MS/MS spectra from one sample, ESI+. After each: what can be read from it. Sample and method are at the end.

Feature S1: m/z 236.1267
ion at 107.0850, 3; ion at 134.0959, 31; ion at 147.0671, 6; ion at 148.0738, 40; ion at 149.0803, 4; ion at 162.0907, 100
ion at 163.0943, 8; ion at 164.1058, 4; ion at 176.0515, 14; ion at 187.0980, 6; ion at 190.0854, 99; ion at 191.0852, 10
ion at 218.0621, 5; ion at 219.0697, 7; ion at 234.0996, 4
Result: Best ion formula, uncertain: C13H18NO3+. Estimated probability 0.68. Retention time: 359 s.
Peak formulas, by exact mass: 190.0854: C11H12NO2+ loss of C2H6O; 162.0907: C10H12NO+ loss of C3H6O2; 134.0959: C9H12N+ loss of C4H6O3

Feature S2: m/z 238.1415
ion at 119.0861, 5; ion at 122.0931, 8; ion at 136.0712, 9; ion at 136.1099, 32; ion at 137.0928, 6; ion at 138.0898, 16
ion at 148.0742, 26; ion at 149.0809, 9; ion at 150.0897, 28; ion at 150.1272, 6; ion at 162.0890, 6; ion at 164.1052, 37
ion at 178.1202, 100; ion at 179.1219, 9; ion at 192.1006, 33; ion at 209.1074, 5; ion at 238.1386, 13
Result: Mass differences fit C2H6O to 192.1006, C2H4O2 to 178.1202. Small ions: 150.1272 C10H16N+. Formula candidates: C11H21NNaO3+ (87% of fragment height). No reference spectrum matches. Retention time: 326 s.

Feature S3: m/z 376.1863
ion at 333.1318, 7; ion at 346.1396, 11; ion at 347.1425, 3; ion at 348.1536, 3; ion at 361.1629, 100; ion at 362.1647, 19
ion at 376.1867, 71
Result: Formula candidates: C19H26N3O5+ (66% of fragment height); C15H32NNaO6P+ (66% of fragment height). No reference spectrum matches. Retention time: 314 s.

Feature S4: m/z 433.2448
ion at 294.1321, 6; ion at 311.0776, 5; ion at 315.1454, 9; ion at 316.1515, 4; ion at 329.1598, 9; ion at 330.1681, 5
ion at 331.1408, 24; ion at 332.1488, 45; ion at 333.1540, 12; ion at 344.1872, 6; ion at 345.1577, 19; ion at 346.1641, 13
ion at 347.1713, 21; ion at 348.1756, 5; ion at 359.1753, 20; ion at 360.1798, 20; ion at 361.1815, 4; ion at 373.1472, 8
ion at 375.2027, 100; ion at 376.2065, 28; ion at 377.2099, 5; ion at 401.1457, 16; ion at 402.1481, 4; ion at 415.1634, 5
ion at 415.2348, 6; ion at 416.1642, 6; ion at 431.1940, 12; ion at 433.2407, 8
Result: Formula candidates: C22H33N4O5+ (69% of fragment height). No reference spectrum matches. Retention time: 338 s.

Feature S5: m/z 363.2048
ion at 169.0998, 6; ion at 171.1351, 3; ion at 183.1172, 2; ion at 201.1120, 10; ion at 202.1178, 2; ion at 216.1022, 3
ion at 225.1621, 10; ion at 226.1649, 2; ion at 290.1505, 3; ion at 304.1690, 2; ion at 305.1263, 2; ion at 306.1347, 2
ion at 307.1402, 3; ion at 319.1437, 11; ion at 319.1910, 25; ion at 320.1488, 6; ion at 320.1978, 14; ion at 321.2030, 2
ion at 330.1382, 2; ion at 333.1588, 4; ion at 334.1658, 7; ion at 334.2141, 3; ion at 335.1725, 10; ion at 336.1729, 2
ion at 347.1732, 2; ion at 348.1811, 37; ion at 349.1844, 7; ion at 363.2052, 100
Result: Best ion formula, uncertain: C21H28N2NaO2+. Estimated probability 0.50. Retention time: 359 s.
Peak formulas, by exact mass: 363.2052: precursor; 348.1811: C20H25N2NaO2+•; 347.1732: C20H24N2NaO2+ loss of CH4; 335.1725: C19H24N2NaO2+ loss of C2H4; 334.1658: C19H23N2NaO2+•; 333.1588: C19H22N2NaO2+ loss of C2H6; 320.1978: C20H27NNaO+ loss of HNCO; 320.1488: C18H21N2NaO2+•; 319.1910: C20H26NNaO+•; 307.1402: C17H20N2NaO2+ loss of C4H8; 305.1263: C17H18N2NaO2+ loss of C4H10; 304.1690: C21H22NO+ loss of H6NNaO; 290.1505: C18H21NNaO+ loss of C3H7NO; 216.1022: C13H14NO2+ loss of C8H14NNa; 201.1120: C11H16NNaO+•; 183.1172: C14H15+ loss of C7H13N2NaO2

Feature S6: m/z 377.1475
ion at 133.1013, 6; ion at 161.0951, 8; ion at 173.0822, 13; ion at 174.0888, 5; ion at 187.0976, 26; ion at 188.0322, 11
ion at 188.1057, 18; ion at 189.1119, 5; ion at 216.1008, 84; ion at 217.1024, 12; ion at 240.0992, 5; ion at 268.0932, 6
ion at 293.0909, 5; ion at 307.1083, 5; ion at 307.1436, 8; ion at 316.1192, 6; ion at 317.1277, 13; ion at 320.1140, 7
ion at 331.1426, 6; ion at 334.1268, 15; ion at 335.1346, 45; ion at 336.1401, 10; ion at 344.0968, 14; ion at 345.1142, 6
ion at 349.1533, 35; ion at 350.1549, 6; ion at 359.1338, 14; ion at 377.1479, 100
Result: Mass differences fit CO to 349.1533, C2H4O2 to 317.1277. Small ions: 133.1013 C10H13+. Formula candidates: C20H22N2NaO4+ (73% of fragment height). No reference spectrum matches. Retention time: 354 s.

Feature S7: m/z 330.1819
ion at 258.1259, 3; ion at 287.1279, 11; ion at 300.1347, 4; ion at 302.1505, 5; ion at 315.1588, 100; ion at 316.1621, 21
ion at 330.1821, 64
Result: Best ion formula, uncertain: C18H24N3O3+. Estimated probability 0.51. Retention time: 337 s.
Peak formulas, by exact mass: 330.1821: precursor; 315.1588: C17H21N3O3+•; 302.1505: C16H20N3O3+ loss of C2H4; 300.1347: C16H18N3O3+ loss of C2H6; 287.1279: C15H17N3O3+•

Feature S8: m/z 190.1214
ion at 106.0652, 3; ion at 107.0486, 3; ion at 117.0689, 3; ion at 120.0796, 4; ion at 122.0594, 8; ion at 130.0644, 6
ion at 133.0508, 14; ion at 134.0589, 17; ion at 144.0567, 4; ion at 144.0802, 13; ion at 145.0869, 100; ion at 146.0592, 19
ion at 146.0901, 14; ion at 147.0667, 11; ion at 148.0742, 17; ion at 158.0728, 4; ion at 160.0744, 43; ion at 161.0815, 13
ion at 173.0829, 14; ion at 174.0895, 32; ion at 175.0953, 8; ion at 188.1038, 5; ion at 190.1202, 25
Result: Mass differences fit C3H6 to 148.0742, C2H6O to 144.0802, C4H8 to 134.0589. Small ions: 144.0802 C10H10N+, 130.0644 C9H8N+. Formula: undetermined. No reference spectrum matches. Retention time: 342 s.

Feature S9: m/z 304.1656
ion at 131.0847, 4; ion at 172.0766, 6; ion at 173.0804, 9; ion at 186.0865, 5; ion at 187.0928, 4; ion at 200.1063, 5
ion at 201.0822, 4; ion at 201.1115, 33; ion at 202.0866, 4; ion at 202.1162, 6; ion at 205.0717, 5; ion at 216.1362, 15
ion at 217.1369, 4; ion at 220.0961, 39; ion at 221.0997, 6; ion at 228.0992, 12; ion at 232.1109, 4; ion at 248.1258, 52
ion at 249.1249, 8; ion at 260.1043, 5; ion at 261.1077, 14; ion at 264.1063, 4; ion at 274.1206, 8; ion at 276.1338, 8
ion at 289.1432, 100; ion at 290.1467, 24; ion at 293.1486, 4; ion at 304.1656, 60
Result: Best ion formula, uncertain: C16H22N3O3+. Estimated probability 0.51. Retention time: 320 s.
Peak formulas, by exact mass: 304.1656: precursor; 289.1432: C15H19N3O3+•; 276.1338: C14H18N3O3+ loss of C2H4; 260.1043: C13H14N3O3+ loss of C3H8; 220.0961: C12H14NO3+ loss of C4H8N2; 202.0866: C12H12NO2+ loss of C4H10N2O; 200.1063: C13H14NO+ loss of C3H8N2O2; 186.0865: C7H12N3O3+ loss of C9H10; 172.0766: C11H10NO+ loss of C5H12N2O2; 131.0847: C10H11+ loss of C6H11N3O3

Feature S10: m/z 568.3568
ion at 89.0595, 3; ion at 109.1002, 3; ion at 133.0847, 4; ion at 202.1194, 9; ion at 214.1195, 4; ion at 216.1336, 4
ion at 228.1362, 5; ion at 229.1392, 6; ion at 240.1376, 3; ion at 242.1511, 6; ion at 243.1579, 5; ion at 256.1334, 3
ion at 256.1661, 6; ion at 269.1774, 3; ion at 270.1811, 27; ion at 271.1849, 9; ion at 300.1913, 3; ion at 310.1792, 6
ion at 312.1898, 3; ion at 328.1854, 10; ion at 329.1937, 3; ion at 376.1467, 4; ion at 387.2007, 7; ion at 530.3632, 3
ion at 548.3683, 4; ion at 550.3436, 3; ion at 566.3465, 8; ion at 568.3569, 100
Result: Mass differences fit H2O to 550.3436. Small ions: 89.0595 C4H9O2+. Formula: undetermined. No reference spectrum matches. Retention time: 323 s.

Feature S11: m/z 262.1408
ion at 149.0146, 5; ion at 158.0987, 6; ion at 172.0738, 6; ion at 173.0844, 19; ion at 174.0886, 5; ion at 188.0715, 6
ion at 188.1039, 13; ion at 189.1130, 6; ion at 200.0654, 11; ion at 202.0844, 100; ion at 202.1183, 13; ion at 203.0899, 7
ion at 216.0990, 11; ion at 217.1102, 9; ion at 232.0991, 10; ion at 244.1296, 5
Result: Mass differences fit C2H6O to 216.0990. Formula candidates: C10H20N3O5+ (67% of fragment height). If right, neutral C10H19N3O5, [M+H]+. Assuming C10H20N3O5+: main product ions: 244.1296 C10H18N3O4+, 202.1183 C8H16N3O3+, 200.0654 C7H10N3O4+, 189.1130 C9H17O4+, 188.1039 C7H14N3O3+. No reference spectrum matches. Retention time: 321 s.

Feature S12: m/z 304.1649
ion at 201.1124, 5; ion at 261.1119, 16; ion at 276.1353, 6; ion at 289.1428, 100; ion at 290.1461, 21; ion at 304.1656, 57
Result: Best ion formula, uncertain: C16H22N3O3+. Estimated probability 0.51. Retention time: 316 s.
Peak formulas, by exact mass: 304.1656: precursor; 289.1428: C15H19N3O3+•; 276.1353: C14H18N3O3+ loss of C2H4; 261.1119: C13H15N3O3+•

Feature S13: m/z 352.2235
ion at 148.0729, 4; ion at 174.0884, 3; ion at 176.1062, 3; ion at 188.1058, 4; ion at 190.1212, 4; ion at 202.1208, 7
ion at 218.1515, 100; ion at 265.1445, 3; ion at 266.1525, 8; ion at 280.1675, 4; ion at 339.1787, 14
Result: Formula candidates: C18H30N3O4+ (84% of fragment height). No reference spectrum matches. Retention time: 323 s.

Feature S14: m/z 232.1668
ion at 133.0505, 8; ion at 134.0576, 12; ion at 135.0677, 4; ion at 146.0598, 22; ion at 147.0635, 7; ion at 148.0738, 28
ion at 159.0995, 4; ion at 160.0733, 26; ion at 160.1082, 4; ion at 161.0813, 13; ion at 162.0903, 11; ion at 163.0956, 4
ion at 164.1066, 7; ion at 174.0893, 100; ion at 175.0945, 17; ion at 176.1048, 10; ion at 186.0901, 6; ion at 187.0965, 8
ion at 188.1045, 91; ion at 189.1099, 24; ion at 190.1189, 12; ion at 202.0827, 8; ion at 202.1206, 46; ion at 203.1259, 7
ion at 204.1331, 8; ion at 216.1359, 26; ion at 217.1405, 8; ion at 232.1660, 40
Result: Mass differences fit C3H6 to 190.1189, C4H8 to 176.1048. Formula: undetermined. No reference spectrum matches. Retention time: 321 s.

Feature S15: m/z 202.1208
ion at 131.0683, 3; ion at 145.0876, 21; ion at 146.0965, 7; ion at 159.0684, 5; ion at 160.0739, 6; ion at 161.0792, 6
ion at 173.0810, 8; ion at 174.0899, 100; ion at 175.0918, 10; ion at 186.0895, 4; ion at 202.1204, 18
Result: Mass differences fit C2H4 to 174.0899. Small ions: 146.0965 C10H12N+. Formula: undetermined. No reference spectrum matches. Retention time: 340 s.

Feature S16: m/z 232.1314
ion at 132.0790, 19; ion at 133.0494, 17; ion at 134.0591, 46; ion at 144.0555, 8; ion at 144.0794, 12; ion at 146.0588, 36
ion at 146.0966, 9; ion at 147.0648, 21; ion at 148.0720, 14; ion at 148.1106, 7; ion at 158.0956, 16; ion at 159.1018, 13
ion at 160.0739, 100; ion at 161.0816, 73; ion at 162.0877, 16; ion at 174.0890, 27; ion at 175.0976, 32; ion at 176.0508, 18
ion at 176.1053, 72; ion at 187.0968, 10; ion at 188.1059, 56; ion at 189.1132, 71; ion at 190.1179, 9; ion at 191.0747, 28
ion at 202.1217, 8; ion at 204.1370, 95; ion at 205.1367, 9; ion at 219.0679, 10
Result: Likely formula C14H17NO2 ([M+H]+, ion C14H18NO2+). Retention time: 342 s.

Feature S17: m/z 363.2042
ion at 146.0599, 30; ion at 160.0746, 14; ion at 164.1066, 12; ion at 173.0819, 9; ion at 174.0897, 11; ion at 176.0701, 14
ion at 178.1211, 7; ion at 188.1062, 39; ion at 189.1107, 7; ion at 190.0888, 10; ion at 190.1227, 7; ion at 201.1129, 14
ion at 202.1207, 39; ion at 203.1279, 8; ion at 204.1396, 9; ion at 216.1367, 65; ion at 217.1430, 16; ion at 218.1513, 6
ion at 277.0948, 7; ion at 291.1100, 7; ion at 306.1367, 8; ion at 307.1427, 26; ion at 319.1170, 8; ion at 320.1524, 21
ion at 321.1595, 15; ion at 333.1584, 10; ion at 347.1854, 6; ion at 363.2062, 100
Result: Mass differences fit C4H8 to 307.1427. Formula: undetermined. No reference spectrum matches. Retention time: 352 s.

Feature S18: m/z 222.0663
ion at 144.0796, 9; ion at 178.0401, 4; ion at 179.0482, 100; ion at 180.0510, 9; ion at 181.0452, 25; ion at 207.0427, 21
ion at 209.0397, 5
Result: Formula candidates: C13H8N3O+ (51% of fragment height). If right, neutral C13H7N3O, [M+H]+. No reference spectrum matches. Retention time: 347 s.

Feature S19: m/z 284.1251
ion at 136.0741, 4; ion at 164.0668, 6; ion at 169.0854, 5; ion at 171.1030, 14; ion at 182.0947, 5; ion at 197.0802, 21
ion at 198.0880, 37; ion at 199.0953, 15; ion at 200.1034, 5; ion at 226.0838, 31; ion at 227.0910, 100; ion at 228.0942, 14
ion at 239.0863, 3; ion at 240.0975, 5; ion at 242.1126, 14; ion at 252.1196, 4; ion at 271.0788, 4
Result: Formula candidates: C10H23NO6P+ (59% of fragment height); C12H18N3O5+ (72% of fragment height). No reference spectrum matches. Retention time: 313 s.

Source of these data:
Source given for the study: food metagenome
Mass spectrometer: maXis
This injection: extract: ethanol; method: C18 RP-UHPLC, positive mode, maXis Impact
Dataset: GFOP - Food - Plate8 normalLQ
Keywords: Global FoodOmics, GFOP, food, beverage, liquid, metabolome
